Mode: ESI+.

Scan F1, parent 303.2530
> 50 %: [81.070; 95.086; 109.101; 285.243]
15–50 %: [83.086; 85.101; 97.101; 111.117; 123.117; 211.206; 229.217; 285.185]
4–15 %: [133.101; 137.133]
Precursor loses H2O to 285.243. Fragments: 285.243 C17H33O3+, 211.206 C14H27O+, 109.101 C8H13+, 95.086 C7H11+, 85.101 C6H13+, 81.070 C6H9+. Tentatively the lipid MG 14:0 (C17H34O4, [M+H]+). Confidence 0.63. It comes off at 595 s.

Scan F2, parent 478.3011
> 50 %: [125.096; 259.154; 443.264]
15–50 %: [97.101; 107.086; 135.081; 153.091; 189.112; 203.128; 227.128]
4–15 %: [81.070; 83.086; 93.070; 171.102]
Precursor loses H2O + NH3 to 443.264. Fragment formulas: 443.264 C23H39O8+, 259.154 C13H23O5+, 227.128 C12H19O4+, 203.128 C10H19O4+, 125.096 C8H13O+, 97.101 C7H13+. Ion formula probably C23H44NO9+. It comes off at 598 s.

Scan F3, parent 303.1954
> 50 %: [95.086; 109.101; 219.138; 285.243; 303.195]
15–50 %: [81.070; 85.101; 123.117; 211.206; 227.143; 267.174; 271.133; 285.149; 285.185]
Precursor loses H2O to 285.185, 2 H2O to 267.174. Peaks explained: 219.138 C14H19O2+, 109.101 C8H13+, 95.086 C7H11+. Composition C19H27O3+; not identified further. Confidence 1.00. It comes off at 599 s.

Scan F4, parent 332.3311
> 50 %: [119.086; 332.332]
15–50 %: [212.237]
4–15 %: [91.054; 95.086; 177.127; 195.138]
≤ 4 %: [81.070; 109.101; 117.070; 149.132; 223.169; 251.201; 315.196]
Fragments: 212.237 C14H30N+, 119.086 C9H11+, 95.086 C7H11+, 91.054 C7H7+. [M]+ of C23H42N; a weak lead is dodecyl-[(4-ethylphenyl)methyl]-dimethylazanium, CCCCCCCCCCCC[N+](C)(C)Cc1ccc(CC)cc1 or something close to it. Class: Benzene and substituted derivatives. Confidence 0.69. It comes off at 599 s.
Candidates for C23H42N [M]+, with the chance of each: dodecyl-[(4-ethylphenyl)methyl]-dimethylazanium, CCCCCCCCCCCC[N+](C)(C)Cc1ccc(CC)cc1, p=0.69 | something else, p=0.31

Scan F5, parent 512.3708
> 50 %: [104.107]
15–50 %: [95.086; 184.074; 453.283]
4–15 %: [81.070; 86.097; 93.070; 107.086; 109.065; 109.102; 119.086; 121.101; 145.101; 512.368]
Ion C25H55NO7P+, likely [M+H]+ of C25H54NO7P; structure open. Class: Glycerophospholipids. A better scan would help confirm this. Confidence 0.88. It comes off at 600 s.
Candidates for C25H54NO7P [M+H]+, with the chance of each: 1-O-(2-methoxyhexadecyl)-glycerol-3-phosphocholine, CCCCCCCCCCCCCCC(COCC(O)COP(=O)([O-])OCC[N+](C)(C)C)OC, p=0.19 | something else, p=0.81

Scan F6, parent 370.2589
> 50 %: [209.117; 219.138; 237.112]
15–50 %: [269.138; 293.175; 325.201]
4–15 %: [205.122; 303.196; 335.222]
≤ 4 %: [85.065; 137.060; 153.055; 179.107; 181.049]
Precursor loses H2O + NH3 to 335.222, C2H7N to 325.201. Ion C20H36NO5+, likely [M+NH4]+ of C20H32O5; structure open. Much of the strong signal is not assigned to this ion. It comes off at 601 s.

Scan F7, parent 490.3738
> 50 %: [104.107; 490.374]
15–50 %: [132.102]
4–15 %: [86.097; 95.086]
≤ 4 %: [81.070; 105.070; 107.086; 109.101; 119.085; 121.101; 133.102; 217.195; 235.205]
Likely LDGCC 16:0, CCCCCCCCCCCCCCCC(=O)OCC(O)COC(OCC[N+](C)(C)C)C(=O)[O-] or a close isomer (C26H51NO7, [M+H]+). Confidence 0.80. It comes off at 602 s.
Candidates for C26H51NO7 [M+H]+, with the chance of each: LDGCC 16:0, CCCCCCCCCCCCCCCC(=O)OCC(O)COC(OCC[N+](C)(C)C)C(=O)[O-], p=0.80 | something else, p=0.20

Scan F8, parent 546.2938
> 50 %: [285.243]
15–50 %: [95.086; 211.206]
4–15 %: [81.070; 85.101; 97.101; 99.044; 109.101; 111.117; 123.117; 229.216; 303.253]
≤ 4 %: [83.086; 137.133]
Tentatively the lipid SQMG 14:0 (C23H44O11S, [M+NH4]+). Confidence 0.66. It comes off at 603 s.

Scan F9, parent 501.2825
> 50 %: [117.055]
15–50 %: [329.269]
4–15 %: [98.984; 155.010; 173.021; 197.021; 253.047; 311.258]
Main product ions: 329.269 C19H37O4+, 253.047 C8H14O7P+, 155.010 C3H8O5P+, 117.055 C5H9O3+. Tentatively the lipid LPG 16:0;O (C22H45O10P, [M+H]+). Confidence 0.63. It comes off at 606 s.

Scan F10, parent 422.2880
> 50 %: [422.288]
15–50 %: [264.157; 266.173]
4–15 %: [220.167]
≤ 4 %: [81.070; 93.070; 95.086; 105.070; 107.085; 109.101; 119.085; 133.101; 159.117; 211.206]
Fragments with one fitting formula: 109.101 C8H13+, 95.086 C7H11+, 81.070 C6H9+. It comes off at 608 s.

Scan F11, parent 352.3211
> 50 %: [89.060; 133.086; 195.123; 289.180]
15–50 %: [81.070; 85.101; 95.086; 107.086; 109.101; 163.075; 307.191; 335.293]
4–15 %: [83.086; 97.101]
Peaks explained: 95.086 C7H11+, 81.070 C6H9+. Ion C22H42NO2+, likely [M+NH4]+ of C22H38O2; structure open. Confidence 0.88. It comes off at 609 s.

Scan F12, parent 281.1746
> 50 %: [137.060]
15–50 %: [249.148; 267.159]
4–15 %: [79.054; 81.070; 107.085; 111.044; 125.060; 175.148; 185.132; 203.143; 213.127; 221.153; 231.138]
Precursor loses CH4O to 249.148. Ion C16H25O4+, likely [M+H]+ of C16H24O4; structure open. Confidence 0.86. It comes off at 609 s.

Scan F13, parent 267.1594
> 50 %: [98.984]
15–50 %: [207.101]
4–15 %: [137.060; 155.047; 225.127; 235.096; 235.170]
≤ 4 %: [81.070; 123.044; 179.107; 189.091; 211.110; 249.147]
Ion formula probably C15H23O4+. Much of the strong signal is not assigned to this ion. It comes off at 610 s.

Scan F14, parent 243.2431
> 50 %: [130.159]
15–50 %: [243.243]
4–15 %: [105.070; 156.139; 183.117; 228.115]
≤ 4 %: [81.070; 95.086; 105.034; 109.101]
Candidate ion formulas, none certain: C14H31N2O+, score 0.55. The first would be C14H30N2O as [M+H]+. If C14H31N2O+: assigned ions: 156.139 C9H18NO+, 130.159 C8H20N+, 105.070 C8H9+. It comes off at 611 s.

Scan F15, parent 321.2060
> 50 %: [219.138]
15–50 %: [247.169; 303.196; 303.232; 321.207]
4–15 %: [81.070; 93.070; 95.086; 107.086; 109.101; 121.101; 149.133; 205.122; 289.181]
Precursor loses H2O to 303.196. Composition C19H29O4+; not identified further. A better scan would help confirm this. Confidence 0.97. It comes off at 611 s.

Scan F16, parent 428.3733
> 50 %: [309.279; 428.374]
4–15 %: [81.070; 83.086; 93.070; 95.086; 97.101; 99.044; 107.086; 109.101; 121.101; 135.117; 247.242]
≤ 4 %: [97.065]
Main product ions: 309.279 C20H37O2+, 121.101 C9H13+, 95.086 C7H11+. Ion C25H50NO4+, likely [M]+ of C25H50NO4; structure open. Confidence 0.86. It comes off at 613 s.

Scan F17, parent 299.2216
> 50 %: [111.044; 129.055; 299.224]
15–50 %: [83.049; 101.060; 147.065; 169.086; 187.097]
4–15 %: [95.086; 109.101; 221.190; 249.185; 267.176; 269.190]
Fragments with one fitting formula: 129.055 C6H9O3+, 111.044 C6H7O2+, 101.060 C5H9O2+. Candidate ion formulas, none certain: C17H31O4+, score 0.85. The first would be C17H30O4 as [M+H]+. It comes off at 613 s.

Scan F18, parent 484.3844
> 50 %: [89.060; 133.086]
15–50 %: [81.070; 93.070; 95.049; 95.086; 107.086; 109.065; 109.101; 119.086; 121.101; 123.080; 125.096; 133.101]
[M+NH4]+ of C24H50O8; a weak lead is CCCCCCCCCCOCCOCCOCCOCCOCCOCCOCCO or something close to it. Class: Organooxygen compounds. A better scan would help confirm this. Confidence 0.61. It comes off at 614 s.
Candidates for C24H50O8 [M+NH4]+, with the chance of each: CCCCCCCCCCOCCOCCOCCOCCOCCOCCOCCO, p=0.61 | something else, p=0.39

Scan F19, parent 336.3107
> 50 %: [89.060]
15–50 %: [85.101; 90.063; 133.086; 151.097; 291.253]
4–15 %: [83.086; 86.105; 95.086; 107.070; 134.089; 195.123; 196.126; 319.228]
Precursor loses C2H7N to 291.253. Likely Triethylene Glycol Monododecyl Ether, CCCCCCCCCCCCOCCOCCOCCO or a close isomer (C18H38O4, [M+NH4]+). Confidence 0.77. It comes off at 615 s.
Candidates for C18H38O4 [M+NH4]+, with the chance of each: Triethylene Glycol Monododecyl Ether, CCCCCCCCCCCCOCCOCCOCCO, p=0.31 | something else, p=0.69

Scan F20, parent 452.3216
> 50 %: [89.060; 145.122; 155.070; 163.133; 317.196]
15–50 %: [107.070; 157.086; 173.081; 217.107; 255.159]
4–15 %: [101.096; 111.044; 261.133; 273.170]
Likely Bis[2-(2-butoxyethoxy)ethyl] hexandioate, CCCCOCCOCCOC(=O)CCCCC(=O)OCCOCCOCCCC (C22H42O8, [M+NH4]+). Confidence 0.70. It comes off at 616 s.
Candidates for C22H42O8 [M+NH4]+, with the chance of each: Bis[2-(2-butoxyethoxy)ethyl] hexandioate, CCCCOCCOCCOC(=O)CCCCC(=O)OCCOCCOCCCC, p=0.70 | bis[2-(2-butoxyethoxy)ethyl] 2-propylpropanedioate, CCCCOCCOCCOC(=O)C(CCC)C(=O)OCCOCCOCCCC, p=0.03 | something else, p=0.27

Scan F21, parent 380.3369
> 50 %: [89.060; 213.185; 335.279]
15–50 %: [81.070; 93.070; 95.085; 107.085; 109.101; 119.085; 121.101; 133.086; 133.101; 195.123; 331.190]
Precursor loses C2H7N to 335.279. Ion formula probably C20H46NO5+. Confidence 0.88. It comes off at 616 s.

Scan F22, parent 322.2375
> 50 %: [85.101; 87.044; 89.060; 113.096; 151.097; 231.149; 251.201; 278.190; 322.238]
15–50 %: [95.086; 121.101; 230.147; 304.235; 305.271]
Ion C19H32NO3+, likely [M+NH4]+ of C19H28O3; structure open. A better scan would help confirm this. Confidence 0.77. It comes off at 617 s.
Candidates for C19H28O3 [M+NH4]+, with the chance of each: 7a hydroxy dhea, CC12CCC3C(C(O)C=C4CC(O)CCC43C)C1CCC2=O, p=0.11 | something else, p=0.89

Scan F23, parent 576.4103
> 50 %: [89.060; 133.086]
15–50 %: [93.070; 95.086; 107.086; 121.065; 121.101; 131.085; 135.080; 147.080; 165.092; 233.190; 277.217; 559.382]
Fragment formulas: 277.217 C18H29O2+, 133.086 C6H13O3+, 121.065 C8H9O+, 89.060 C4H9O2+. [M+NH4]+ of C30H54O9; a weak lead is CCCCCCCCc1ccc(OCCOCCOCCOCCOCCOCCOCCOCCO)cc1 or something close to it. Class: Benzene and substituted derivatives. Confidence 0.51. It comes off at 617 s.
Candidates for C30H54O9 [M+NH4]+, with the chance of each: Anapoe-X-114, CC(C)(C)CC(C)(C)c1ccc(OCCOCCOCCOCCOCCOCCOCCOCCO)cc1, p=0.30 | CCCCCCCCc1ccc(OCCOCCOCCOCCOCCOCCOCCOCCO)cc1, p=0.11 | something else, p=0.59

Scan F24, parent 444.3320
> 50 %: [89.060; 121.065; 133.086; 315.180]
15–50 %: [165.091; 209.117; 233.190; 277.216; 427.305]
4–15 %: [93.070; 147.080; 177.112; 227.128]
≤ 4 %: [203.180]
Precursor loses NH3 to 427.305. Fragments: 427.305 C24H43O6+, 315.180 C16H27O6+, 233.190 C16H25O+, 209.117 C12H17O3+, 165.091 C10H13O2+, 121.065 C8H9O+. Likely CC(C)(C)CC(C)(C)c1ccc(OCCOCCOCCOCCOCCO)cc1 (C24H42O6, [M+NH4]+). Class: Benzene and substituted derivatives. Confidence 0.76. It comes off at 619 s.
Candidates for C24H42O6 [M+NH4]+, with the chance of each: CC(C)(C)CC(C)(C)c1ccc(OCCOCCOCCOCCOCCO)cc1, p=0.76 | something else, p=0.24

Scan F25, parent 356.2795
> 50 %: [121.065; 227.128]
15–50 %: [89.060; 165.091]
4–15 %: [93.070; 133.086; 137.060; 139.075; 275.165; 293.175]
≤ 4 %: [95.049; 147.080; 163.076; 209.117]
Tentatively CC(C)(C)CC(C)(C)c1ccc(OCCOCCOCCO)cc1 (C20H34O4, [M+NH4]+). Class: Benzene and substituted derivatives. Confidence 0.63. It comes off at 620 s.
Candidates for C20H34O4 [M+NH4]+, with the chance of each: CC(C)(C)CC(C)(C)c1ccc(OCCOCCOCCO)cc1, p=0.63 | CCCCCC(C)(C)c1ccc(OCCOCCOCCO)cc1, p=0.06 | something else, p=0.31

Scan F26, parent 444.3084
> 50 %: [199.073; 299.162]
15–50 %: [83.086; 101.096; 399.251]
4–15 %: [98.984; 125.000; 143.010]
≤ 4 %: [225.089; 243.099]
Precursor loses C2H7N to 399.251. Ion C20H47NO7P+, likely [M+NH4]+ of C20H43O7P; structure open. Confidence 0.85. It comes off at 621 s.
Candidates for C20H43O7P [M+NH4]+, with the chance of each: CCCCCCOCCOP(=O)(OCCOCCCC)OCCOCCCC (in silico), p=0.10 | something else, p=0.90

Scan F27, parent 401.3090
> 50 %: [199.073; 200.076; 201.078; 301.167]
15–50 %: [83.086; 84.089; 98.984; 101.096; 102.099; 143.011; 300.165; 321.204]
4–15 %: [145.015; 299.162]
Ion formula probably C22H42NO5+. The selected precursor is its M+1 isotope peak. It comes off at 621 s.

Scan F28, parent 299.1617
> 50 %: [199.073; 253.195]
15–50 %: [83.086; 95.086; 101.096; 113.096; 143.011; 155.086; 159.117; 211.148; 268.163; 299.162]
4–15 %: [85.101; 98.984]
Assigned ions: 199.073 C6H16O5P+, 159.117 C12H15+, 155.086 C12H11+, 101.096 C6H13O+, 95.086 C7H11+, 83.086 C6H11+. Composition C12H28O6P+; not identified further. Class: Organic phosphoric acids and derivatives. Confidence 1.00. It comes off at 622 s.

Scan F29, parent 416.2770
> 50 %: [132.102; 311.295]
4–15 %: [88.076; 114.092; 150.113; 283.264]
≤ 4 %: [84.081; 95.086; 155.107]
Fragments with one fitting formula: 132.102 C6H14NO2+, 114.092 C6H12NO+, 88.076 C4H10NO+. Candidate ion formulas, none certain: C23H39NNaO4+, score 0.10. It comes off at 622 s.

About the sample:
Source given for the study: Ocean Environmental Samples
Instrument: Q Exactive
Study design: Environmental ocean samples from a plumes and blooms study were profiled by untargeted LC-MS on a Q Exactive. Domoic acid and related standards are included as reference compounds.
Sample metadata: method: Q Exactive LC-MS
Study: 220420 PlumesBlooms EnvMetabOrbi
